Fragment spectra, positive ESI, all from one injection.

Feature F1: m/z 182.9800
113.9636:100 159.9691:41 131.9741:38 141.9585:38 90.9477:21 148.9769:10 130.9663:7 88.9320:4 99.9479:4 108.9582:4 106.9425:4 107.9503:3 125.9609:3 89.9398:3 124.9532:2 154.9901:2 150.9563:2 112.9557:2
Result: Reads as inorganic or metal-containing ion. Retention 30 s.

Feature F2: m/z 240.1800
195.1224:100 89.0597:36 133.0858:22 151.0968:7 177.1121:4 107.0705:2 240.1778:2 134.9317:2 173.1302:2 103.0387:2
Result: [M+NH4]+ of C10H22O5, probably 3,6,9,12-Tetraoxatetradecan-1-ol, CCOCCOCCOCCOCCO. Retention 40 s.
Candidates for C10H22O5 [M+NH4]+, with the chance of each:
3,6,9,12-Tetraoxatetradecan-1-ol, CCOCCOCCOCCOCCO: 0.73
something else: 0.27

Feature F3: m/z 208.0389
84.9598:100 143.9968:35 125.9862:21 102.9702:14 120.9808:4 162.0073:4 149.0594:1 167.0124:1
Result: Reads as calcium adduct ion (CaC7H10N3O2+). Retention 62 s.

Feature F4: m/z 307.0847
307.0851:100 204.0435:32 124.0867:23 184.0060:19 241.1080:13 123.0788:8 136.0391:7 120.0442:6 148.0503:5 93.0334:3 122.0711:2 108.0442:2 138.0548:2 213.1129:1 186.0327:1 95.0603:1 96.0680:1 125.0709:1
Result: [M+H]+ of C13H14N4O3S, probably Cc1cc(C)nc(NS(=O)(=O)c2ccc(NC=O)cc2)n1. Likely class: Benzene and substituted derivatives. Retention 123 s.
Candidates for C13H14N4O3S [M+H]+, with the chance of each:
Cc1cc(C)nc(NS(=O)(=O)c2ccc(NC=O)cc2)n1: 0.73
something else: 0.27

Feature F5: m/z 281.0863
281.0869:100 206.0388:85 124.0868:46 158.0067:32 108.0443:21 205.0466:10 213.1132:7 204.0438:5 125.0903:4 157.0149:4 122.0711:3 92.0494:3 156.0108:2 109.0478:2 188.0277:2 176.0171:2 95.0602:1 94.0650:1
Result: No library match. No confident formula. Retention 128 s.

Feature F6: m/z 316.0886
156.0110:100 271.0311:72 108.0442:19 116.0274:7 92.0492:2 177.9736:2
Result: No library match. No confident formula. Precursor loses C2H7N to 271.0311. Retention 132 s.

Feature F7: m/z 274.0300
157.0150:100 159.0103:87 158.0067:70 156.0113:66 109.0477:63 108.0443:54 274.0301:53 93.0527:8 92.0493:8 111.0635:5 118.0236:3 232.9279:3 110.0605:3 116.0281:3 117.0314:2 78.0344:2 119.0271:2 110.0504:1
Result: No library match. No confident formula. Retention 132 s.

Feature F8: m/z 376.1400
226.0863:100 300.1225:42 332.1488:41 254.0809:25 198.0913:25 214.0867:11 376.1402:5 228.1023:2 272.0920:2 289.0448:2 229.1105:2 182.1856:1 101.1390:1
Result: Likely formula C19H21NO7 ([M+H]+, ion C19H22NO7+). Retention 136 s.

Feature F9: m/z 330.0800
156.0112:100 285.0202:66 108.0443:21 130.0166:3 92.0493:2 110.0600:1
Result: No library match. Formula candidates: C17H16NO4S+ (score 0.23, explains 93%). Retention 150 s.

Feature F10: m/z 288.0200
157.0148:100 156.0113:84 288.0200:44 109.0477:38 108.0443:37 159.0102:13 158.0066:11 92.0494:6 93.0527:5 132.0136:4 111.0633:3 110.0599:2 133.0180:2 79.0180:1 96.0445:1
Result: [M+H]+ of C10H10ClN3O3S, probably Cc1onc(NS(=O)(=O)c2ccc(N)cc2)c1Cl. Retention 150 s.
Candidates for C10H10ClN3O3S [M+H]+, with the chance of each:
Cc1onc(NS(=O)(=O)c2ccc(N)cc2)c1Cl: 0.73
something else: 0.27

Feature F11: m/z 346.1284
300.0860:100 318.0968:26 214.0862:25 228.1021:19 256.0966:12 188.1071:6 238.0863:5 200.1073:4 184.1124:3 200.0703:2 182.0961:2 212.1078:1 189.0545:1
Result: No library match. Formula candidates: C18H20NO6+ (score 0.81, explains 97%). Precursor loses C2H4 to 318.0968, C5H8O4 to 214.0862. Retention 165 s.

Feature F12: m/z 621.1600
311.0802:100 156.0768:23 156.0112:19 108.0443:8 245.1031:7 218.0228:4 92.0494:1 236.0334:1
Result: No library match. No confident formula. Retention 191 s.

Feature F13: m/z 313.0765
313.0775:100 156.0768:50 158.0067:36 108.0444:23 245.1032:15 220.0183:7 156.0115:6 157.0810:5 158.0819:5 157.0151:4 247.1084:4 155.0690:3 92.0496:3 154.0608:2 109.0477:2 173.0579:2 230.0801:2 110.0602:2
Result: [M+H]+ of C12H14N4O4S; a weak lead is Sulfadimethoxine, COc1cc(NS(=O)(=O)c2ccc(N)cc2)nc(OC)n1 or something close to it. What was isolated is the M+2 isotope of that ion. Retention 192 s.

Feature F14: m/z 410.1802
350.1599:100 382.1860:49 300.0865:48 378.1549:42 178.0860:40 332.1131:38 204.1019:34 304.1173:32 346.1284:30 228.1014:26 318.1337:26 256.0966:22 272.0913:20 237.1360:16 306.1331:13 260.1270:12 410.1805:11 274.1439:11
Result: Likely formula C20H27NO8 ([M+H]+, ion C20H28NO8+). Retention 193 s.

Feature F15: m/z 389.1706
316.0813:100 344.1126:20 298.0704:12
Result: Ion formula probably C20H25N2O6+. Retention 197 s.

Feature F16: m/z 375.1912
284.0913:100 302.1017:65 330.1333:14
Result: Ion formula probably C20H27N2O5+. Some main peaks are unassigned, so the spectrum may be mixed. Retention 219 s.

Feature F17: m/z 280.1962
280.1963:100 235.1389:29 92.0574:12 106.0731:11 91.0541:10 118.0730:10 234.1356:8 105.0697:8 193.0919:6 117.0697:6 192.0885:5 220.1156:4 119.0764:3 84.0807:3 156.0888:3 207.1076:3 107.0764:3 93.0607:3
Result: Ion formula probably C20H24N+. What was isolated is the M+2 isotope of that ion. Retention 229 s.

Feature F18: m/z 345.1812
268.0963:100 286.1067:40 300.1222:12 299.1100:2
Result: Ion formula probably C19H25N2O4+. Retention 257 s.
Candidates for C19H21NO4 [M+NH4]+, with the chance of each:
CCCOC(=O)c1cccc(N2C(=O)C3C4CCC(C4)C3C2=O)c1: 0.12
CC(C)OC(=O)c1cccc(N2C(=O)C3C4CCC(C4)C3C2=O)c1: 0.08
CC(C)OC(=O)c1cc2cc3c4c(c2oc1=O)CCCN4CCC3: 0.04
something else: 0.76

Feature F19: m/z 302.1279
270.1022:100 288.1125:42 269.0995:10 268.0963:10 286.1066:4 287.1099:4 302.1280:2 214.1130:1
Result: Ion formula probably C19H16N3O+. Retention 258 s.

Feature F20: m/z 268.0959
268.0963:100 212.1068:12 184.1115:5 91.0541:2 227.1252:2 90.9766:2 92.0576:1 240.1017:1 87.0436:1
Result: The ion is C16H14NO3+. Retention 265 s.
Candidates, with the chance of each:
Coumarin 343, O=C(O)c1cc2cc3c4c(c2oc1=O)CCCN4CCC3 as [M+H-H2O]+: 0.30
Cc1cc(=O)oc2c1c(=O)n1c3c(cccc23)CCC1 as [M+H]+: 0.04
something else: 0.66

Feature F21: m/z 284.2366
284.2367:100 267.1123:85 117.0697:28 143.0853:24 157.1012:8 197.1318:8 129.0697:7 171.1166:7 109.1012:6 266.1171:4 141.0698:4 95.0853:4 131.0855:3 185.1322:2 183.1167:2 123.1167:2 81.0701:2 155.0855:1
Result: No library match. No confident formula. Retention 269 s.

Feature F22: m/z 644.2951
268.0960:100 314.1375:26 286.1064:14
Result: Ion formula probably C36H42N3O8+. This ion alone may not settle the call. Retention 280 s.

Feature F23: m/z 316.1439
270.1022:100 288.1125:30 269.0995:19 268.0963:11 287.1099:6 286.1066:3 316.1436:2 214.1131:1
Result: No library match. Formula candidates: C20H18N3O+ (score 0.65, explains 54%). Top candidate: [M+H]+ of C20H17N3O. Precursor loses C2H4 to 288.1125, C2H6O to 270.1022. Retention 284 s.

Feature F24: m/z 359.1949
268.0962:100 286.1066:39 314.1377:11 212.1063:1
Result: Ion formula probably C20H27N2O4+. Some main peaks are unassigned, so the spectrum may be mixed. Retention 285 s.

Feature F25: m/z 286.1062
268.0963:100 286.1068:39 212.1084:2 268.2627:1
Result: Likely formula C16H15NO4 ([M+H]+, ion C16H16NO4+). Retention 291 s.
Candidates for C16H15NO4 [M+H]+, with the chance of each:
Coumarin 343, O=C(O)c1cc2cc3c4c(c2oc1=O)CCCN4CCC3: 0.45
something else: 0.55

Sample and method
Mass spectrometer: Q Exactive
Run type: pooled QC
Project: Fungal Siderophores
Accession: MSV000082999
